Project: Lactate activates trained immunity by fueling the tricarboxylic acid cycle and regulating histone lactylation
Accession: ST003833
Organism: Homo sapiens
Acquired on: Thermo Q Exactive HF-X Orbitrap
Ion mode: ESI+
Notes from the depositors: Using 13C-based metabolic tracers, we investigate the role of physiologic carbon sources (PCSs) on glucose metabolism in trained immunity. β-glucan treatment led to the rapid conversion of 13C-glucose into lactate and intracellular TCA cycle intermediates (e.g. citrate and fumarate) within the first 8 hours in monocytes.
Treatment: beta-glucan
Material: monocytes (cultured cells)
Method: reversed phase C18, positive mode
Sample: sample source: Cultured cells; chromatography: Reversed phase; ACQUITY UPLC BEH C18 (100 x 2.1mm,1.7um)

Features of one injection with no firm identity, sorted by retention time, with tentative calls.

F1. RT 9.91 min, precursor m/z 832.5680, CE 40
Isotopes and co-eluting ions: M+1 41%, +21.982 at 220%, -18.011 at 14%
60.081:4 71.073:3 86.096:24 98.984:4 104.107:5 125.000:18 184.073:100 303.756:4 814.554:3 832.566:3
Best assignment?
Ion formula probably C44H83NO11P+. Class: Glycerophospholipids.
Peaks: 832.566 C44H83NO11P+ precursor; 104.107 C5H14NO+; 86.096 C5H12N+; 60.081 C3H10N+

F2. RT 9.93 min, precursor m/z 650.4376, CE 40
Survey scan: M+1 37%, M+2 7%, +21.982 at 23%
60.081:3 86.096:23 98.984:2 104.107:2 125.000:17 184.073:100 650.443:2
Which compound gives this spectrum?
Likely the lipid PC 25:1;O (C33H65NO9P, [M]+).
Peaks: 650.443 C33H65NO9P+ precursor; 86.096 C5H12N+

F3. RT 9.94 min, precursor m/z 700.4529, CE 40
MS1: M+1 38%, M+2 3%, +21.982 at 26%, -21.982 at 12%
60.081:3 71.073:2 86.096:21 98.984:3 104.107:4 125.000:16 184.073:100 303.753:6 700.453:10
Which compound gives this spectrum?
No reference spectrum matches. Ranked ion formulas (unconfirmed): C37H67NO9P+ (score 0.82, explains 91%). If right, neutral C37H66NO9P, [M+H]+. By mass alone: 86.096 C5H12N+.

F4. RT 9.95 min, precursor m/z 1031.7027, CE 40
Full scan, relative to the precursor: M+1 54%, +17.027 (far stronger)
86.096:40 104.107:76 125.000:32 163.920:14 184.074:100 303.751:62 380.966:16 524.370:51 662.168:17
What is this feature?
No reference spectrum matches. Formula: undetermined. By mass alone: 104.107 C5H14NO+, 86.096 C5H12N+. Commonly read as 104.107 (choline), though other structures fit.

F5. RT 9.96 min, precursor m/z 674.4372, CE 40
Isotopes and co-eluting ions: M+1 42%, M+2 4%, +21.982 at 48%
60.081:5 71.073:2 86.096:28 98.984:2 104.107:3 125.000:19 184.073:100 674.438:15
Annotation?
Ion formula probably C35H65NO9P+. Class: Glycerophospholipids.
Peaks: 674.438 C35H65NO9P+ precursor; 86.096 C5H12N+; 60.081 C3H10N+

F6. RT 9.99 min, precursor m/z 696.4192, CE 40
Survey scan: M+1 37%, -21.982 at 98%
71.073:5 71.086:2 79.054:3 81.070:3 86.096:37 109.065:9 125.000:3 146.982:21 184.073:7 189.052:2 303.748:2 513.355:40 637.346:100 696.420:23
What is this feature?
Ion formula probably C35H64NNaO9P+.
Peaks: 696.420 C35H64NNaO9P+ precursor; 637.346 C32H55NaO9P+ (loss of C3H9N); 146.982 C2H5NaO4P+; 109.065 C7H9O+; 86.096 C5H12N+

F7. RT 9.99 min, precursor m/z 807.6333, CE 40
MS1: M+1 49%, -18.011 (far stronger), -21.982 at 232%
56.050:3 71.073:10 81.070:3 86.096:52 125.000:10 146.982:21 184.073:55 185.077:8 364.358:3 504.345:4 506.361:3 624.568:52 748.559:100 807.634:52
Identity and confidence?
Ion C45H89N2NaO6P+, likely [M+Na]+ of C45H89N2O6P; structure open.
Peaks: 807.634 C45H89N2NaO6P+ precursor; 748.559 C42H80NNaO6P+ (loss of C3H9N); 624.568 C40H75NNaO2+; 504.345 C26H51NO6P+; 146.982 C2H5NaO4P+; 86.096 C5H12N+

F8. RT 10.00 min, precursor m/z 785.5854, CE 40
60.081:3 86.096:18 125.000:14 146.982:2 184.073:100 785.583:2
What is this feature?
The ion is C42H84NNaO8P+. Class: Glycerophospholipids. The selected precursor is its M+1 isotope peak. The spectrum may be mixed.

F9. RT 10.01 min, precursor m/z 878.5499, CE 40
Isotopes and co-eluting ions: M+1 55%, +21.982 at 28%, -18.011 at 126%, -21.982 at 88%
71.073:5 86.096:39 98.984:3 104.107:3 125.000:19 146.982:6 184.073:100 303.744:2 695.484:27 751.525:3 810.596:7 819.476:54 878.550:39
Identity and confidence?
Ion formula probably C46H82NNaO11P+.
Peaks: 878.550 C46H82NNaO11P+ precursor; 819.476 C43H73NaO11P+ (loss of C3H9N); 146.982 C2H5NaO4P+; 86.096 C5H12N+

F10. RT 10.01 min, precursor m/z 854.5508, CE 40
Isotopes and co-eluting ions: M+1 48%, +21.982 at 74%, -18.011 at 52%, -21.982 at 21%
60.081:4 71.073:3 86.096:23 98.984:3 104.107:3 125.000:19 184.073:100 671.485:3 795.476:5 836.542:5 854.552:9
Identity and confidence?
A weak lead: PC 38:6;O3, C46H80NO11P, [M+H]+.
Peaks: 854.552 C46H81NO11P+ precursor; 836.542 C46H79NO10P+ (loss of H2O); 795.476 C43H72O11P+ (loss of C3H9N); 86.096 C5H12N+

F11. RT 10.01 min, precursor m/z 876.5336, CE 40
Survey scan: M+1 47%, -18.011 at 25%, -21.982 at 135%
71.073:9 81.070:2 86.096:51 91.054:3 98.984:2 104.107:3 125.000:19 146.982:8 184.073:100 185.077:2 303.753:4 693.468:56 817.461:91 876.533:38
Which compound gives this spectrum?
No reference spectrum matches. Formula: undetermined. Precursor loses C3H9N to 817.461. By mass alone: 86.096 C5H12N+.

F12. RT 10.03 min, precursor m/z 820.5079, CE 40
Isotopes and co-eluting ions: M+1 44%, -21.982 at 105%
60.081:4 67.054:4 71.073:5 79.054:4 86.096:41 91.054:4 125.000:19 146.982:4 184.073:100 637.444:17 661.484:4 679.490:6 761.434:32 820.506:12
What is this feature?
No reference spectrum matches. Formula: undetermined. Precursor loses C3H9N to 761.434. By mass alone: 86.096 C5H12N+.

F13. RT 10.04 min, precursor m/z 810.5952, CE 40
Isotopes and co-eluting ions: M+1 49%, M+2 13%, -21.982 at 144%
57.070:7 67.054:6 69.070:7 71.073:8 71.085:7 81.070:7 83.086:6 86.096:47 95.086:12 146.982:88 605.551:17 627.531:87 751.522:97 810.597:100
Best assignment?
Likely the lipid PC 36:1 (C44H86NO8P, [M+Na]+). Another ion of the same compound would help confirm this.
Peaks: 810.597 C44H86NNaO8P+ precursor; 751.522 C41H77NaO8P+ (loss of C3H9N); 627.531 C39H72NaO4+; 146.982 C2H5NaO4P+; 95.086 C7H11+; 86.096 C5H12N+; 83.086 C6H11+; 81.070 C6H9+; 71.085 C5H11+; 69.070 C5H9+; 67.054 C5H7+; 57.070 C4H9+

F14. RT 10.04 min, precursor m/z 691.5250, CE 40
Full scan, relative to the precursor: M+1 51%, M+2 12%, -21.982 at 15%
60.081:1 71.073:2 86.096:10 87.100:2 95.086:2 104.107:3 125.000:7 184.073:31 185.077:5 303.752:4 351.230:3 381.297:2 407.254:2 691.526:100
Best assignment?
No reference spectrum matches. Formula: undetermined. By mass alone: 104.107 C5H14NO+, 95.086 C7H11+, 86.096 C5H12N+.

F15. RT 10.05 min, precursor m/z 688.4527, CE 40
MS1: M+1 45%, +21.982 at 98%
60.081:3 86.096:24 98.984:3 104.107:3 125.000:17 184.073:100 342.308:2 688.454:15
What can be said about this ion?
Ion formula probably C36H67NO9P+. Class: Glycerophospholipids.
Peaks: 688.454 C36H67NO9P+ precursor; 86.096 C5H12N+
